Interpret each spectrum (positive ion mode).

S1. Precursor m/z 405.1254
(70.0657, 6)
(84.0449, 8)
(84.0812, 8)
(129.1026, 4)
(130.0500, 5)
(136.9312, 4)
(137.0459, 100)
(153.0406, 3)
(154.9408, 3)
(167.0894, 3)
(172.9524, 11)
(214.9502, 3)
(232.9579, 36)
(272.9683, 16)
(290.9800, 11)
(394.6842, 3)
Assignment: By mass alone: 130.0500 C5H8NO3+, 84.0812 C5H10N+, 84.0449 C4H6NO+, 70.0657 C4H8N+. Elutes at 27 s.

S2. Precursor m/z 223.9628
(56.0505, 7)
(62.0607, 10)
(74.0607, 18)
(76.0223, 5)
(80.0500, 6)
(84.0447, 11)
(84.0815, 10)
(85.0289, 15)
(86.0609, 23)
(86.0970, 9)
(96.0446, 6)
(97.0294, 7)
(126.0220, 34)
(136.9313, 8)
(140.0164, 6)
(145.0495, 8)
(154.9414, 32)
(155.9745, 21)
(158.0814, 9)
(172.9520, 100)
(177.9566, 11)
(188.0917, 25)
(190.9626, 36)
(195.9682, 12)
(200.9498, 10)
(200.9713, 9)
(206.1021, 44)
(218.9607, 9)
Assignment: Likely inorganic or metal-containing ion. Estimated probability 0.80. Elutes at 27 s.

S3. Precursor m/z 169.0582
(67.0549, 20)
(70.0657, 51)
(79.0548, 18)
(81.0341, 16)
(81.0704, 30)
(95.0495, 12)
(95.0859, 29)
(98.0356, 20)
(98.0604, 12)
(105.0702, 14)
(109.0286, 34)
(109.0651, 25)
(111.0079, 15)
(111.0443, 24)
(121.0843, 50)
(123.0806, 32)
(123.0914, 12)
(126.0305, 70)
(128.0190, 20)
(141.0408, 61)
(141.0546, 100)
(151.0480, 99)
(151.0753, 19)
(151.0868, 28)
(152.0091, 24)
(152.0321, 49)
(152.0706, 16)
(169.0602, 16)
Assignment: Composition C5H10N2NaO3+; not identified further. Elutes at 28 s.

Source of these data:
Source: Golden Syrian hamster
Instrument: Q Exactive Plus
Run details: health: infected with Leishmania donovani; method: C8 column, positive mode, Q Exactive Plus; material: liver; treatment: no antibiotics
Dataset: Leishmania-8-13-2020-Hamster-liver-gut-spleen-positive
